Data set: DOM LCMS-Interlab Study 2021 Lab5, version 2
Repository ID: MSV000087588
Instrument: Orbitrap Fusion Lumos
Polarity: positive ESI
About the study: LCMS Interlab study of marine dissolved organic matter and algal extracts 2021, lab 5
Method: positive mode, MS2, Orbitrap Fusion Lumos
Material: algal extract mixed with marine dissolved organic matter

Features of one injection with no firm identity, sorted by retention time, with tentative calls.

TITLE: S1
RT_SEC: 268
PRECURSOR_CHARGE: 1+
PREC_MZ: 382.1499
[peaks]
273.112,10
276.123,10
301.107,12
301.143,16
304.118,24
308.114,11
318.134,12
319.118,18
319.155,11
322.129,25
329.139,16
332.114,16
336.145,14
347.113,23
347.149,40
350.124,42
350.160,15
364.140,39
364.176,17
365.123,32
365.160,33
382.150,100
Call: The ion is C18H24NO8+.

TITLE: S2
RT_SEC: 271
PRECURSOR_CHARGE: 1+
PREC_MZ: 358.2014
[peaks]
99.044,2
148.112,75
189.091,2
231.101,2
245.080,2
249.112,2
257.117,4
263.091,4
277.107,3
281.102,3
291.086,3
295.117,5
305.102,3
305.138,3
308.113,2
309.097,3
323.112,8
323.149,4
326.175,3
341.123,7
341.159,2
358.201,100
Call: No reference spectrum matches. Ranked ion formulas (unconfirmed): C21H28NO4+, score 0.46. Low-mass fragments fit 148.112 C10H14N+.

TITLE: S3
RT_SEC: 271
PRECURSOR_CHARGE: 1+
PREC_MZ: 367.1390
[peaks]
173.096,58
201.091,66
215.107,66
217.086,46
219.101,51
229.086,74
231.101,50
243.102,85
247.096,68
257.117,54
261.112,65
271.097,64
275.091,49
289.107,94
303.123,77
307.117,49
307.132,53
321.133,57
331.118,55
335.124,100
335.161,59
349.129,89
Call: C18H23O8+; most likely C18H22O8 as [M+H]+. No structure assigned.
Fragment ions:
- 173.096 C12H13O+
- 201.091 C13H13O2+
- 215.107 C14H15O2+
- 217.086 C13H13O3+
- 219.101 C13H15O3+
- 229.086 C14H13O3+
- 231.101 C14H15O3+
- 243.102 C15H15O3+
- 247.096 C14H15O4+
- 257.117 C16H17O3+
- 261.112 C15H17O4+
- 271.097 C16H15O4+ loss of C2H8O4
- 275.091 C15H15O5+ loss of C3H8O3
- 289.107 C16H17O5+ loss of C2H6O3
- 303.123 C17H19O5+ loss of CH2O2 + H2O
- 307.117 C16H19O6+ loss of C2H4O2
- 321.133 C17H21O6+ loss of CH2O2
- 331.118 C18H19O6+ loss of 2 H2O

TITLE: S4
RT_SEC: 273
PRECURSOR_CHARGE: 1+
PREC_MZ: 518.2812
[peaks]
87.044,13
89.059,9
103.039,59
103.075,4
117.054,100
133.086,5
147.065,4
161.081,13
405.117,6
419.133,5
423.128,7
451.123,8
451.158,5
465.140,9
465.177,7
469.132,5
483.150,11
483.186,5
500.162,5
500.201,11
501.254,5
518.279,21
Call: Tentatively COC(=O)COCCOCCOCCOCCOCCOCCOCCOCCOCC(=O)O or a related isomer (C21H40O13, [M+NH4]+). Class: Carboxylic acids and derivatives.
Fragment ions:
- 87.044 C4H7O2+
- 89.059 C4H9O2+
- 103.039 C4H7O3+
- 103.075 C5H11O2+
- 117.054 C5H9O3+
- 133.086 C6H13O3+
- 147.065 C6H11O4+
- 161.081 C7H13O4+
- 501.254 C21H41O13+ loss of NH3
- 518.279 C21H44NO13+ (precursor)
Chance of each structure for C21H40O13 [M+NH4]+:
- 0.35 COC(=O)COCCOCCOCCOCCOCCOCCOCCOCCOCC(=O)O
- 0.65 not listed

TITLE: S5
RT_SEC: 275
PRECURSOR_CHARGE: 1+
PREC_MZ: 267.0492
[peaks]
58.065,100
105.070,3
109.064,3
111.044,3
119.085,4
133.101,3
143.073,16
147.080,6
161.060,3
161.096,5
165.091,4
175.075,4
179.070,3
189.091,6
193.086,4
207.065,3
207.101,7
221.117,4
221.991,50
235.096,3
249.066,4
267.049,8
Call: Tentatively 5-Bromo-DMT, CN(C)CCc1c[nH]c2ccc(Br)cc12 or a related isomer (C12H15BrN2, [M+H]+). Class: Indoles and derivatives.
Fragment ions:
- 58.065 C3H8N+
- 143.073 C10H9N+•
- 221.991 C10H9BrN+ loss of C2H7N
- 267.049 C12H16BrN2+ (precursor)
Chance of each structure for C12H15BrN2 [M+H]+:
- 0.35 5-Bromo-DMT, CN(C)CCc1c[nH]c2ccc(Br)cc12
- 0.05 2-(6-bromo-1H-indol-3-yl)-N,N-dimethylethanamine, CN(C)CCc1c[nH]c2cc(Br)ccc12
- 0.60 not listed

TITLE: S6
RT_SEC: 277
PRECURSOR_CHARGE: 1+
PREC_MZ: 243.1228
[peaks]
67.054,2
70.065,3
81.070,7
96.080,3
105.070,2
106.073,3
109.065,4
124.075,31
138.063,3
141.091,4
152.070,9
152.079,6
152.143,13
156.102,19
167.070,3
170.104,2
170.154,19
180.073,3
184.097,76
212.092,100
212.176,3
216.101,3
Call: The ion is C12H19O5+. A better scan would help confirm this. Much of the strong signal is not assigned to this ion.

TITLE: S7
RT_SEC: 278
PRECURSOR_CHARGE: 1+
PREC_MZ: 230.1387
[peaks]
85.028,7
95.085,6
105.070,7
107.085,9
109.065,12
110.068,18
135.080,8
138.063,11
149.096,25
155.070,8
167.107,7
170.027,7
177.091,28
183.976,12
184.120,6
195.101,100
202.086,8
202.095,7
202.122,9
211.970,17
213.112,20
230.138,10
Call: C11H20NO4+; most likely C11H16O4 as [M+NH4]+. No structure assigned.
Fragment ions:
- 85.028 C4H5O2+
- 95.085 C7H11+
- 105.070 C8H9+
- 107.085 C8H11+
- 109.065 C7H9O+
- 135.080 C9H11O+ loss of C2H9NO3
- 149.096 C10H13O+ loss of CH7NO3
- 155.070 C8H11O3+ loss of C3H9NO
- 167.107 C10H15O2+ loss of CH5NO2
- 177.091 C11H13O2+ loss of 2 H2O + NH3
- 195.101 C11H15O3+ loss of H2O + NH3
- 213.112 C11H17O4+ loss of NH3
- 230.138 C11H20NO4+ (precursor)

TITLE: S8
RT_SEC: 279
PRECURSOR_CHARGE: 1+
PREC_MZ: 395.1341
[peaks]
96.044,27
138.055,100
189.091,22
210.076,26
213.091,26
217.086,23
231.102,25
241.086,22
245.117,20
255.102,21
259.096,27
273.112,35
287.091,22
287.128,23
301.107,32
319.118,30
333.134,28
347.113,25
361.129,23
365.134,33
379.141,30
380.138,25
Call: C19H23O9+; most likely C19H22O9 as [M+H]+. No structure assigned.
Fragment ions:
- 189.091 C12H13O2+
- 213.091 C14H13O2+
- 217.086 C13H13O3+
- 231.102 C14H15O3+
- 241.086 C15H13O3+
- 245.117 C15H17O3+
- 255.102 C16H15O3+
- 259.096 C15H15O4+
- 273.112 C16H17O4+
- 287.091 C16H15O5+
- 287.128 C17H19O4+
- 301.107 C17H17O5+ loss of C2H6O4
- 319.118 C17H19O6+ loss of C2H4O3
- 333.134 C18H21O6+ loss of CH2O3
